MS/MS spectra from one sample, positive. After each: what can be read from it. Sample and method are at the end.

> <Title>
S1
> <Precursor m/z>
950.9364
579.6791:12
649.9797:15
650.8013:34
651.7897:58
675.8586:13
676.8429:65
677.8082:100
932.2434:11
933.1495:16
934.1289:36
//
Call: Ion formula probably C61H122NO5+. What was isolated is the M+2 isotope of that ion. Retention time: 74.6 min.

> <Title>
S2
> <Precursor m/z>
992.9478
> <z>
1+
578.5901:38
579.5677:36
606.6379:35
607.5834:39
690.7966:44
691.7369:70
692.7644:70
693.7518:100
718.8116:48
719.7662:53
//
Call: Ion formula probably C63H124NO6+. What was isolated is the M+2 isotope of that ion. Retention time: 74.4 min.

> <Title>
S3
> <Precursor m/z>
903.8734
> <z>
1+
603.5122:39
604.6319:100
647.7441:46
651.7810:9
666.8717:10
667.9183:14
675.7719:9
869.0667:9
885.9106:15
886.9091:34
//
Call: Ion formula probably C59H115O5+. This scan alone may not settle the call. Retention time: 74.3 min.

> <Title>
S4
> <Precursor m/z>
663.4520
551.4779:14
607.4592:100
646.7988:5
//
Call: Composition C42H64O4P+; not identified further. This scan alone may not settle the call. Retention time: 74.7 min.

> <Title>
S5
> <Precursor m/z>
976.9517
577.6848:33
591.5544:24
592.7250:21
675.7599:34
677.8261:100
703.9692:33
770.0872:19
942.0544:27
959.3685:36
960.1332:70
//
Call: Ion formula probably C63H124NO5+. What was isolated is the M+2 isotope of that ion. Retention time: 74.6 min.

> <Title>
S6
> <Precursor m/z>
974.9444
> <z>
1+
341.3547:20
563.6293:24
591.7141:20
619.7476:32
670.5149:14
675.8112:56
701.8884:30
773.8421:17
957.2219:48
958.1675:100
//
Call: Ion formula probably C63H124NO5+. This scan alone may not settle the call. Retention time: 74.5 min.

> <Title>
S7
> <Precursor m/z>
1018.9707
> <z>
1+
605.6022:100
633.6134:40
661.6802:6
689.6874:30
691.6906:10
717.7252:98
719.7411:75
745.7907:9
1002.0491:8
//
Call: Ion formula probably C65H128NO6+. This scan alone may not settle the call. Retention time: 74.8 min.

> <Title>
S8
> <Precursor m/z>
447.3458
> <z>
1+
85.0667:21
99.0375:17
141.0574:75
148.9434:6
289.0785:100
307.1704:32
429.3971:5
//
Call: Ion formula probably C28H47O4+. This scan alone may not settle the call. Much of the strong signal is not assigned to this ion. Retention time: 74.3 min.

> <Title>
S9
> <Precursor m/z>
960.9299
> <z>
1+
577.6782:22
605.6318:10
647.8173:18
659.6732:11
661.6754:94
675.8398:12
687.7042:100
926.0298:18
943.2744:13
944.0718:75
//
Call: Ion formula probably C62H122NO5+. This scan alone may not settle the call. Retention time: 74.3 min.

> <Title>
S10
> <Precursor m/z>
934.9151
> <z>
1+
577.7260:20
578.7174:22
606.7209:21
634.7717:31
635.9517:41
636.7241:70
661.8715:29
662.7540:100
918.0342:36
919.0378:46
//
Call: Ion formula probably C60H120NO5+. This scan alone may not settle the call. Retention time: 74.4 min.

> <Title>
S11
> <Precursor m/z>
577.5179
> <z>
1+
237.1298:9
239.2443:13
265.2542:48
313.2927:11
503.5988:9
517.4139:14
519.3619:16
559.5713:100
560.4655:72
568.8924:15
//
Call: Ion formula probably C37H69O4+. This scan alone may not settle the call. Retention time: 74.8 min.

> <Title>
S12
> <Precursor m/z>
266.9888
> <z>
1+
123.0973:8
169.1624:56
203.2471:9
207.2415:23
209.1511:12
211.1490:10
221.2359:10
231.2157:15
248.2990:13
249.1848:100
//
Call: Likely inorganic or metal-containing ion. This scan alone may not settle the call. Retention time: 74.8 min.

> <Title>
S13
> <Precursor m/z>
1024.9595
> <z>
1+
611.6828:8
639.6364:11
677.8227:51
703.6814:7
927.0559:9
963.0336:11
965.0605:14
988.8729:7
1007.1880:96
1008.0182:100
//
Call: Ion formula probably C67H126NO5+. This scan alone may not settle the call. Retention time: 74.5 min.

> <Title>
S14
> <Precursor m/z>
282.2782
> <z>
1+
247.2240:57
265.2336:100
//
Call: Composition C18H36NO+; not identified further. This scan alone may not settle the call. Much of the strong signal is not assigned to this ion. Retention time: 74.9 min.

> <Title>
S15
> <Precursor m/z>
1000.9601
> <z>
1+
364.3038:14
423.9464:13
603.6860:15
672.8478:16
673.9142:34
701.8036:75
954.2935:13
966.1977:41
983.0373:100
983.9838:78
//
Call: Ion formula probably C65H126NO5+. Retention time: 74.5 min.

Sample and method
Source: Homo sapiens
MS platform: LTQ Orbitrap Velos
Material: Calu-3 2B4 cells
Treatment: MERS-CoV delta16 mutant infection
Method: lipidomics, positive mode
Time: 12 hours
Dataset: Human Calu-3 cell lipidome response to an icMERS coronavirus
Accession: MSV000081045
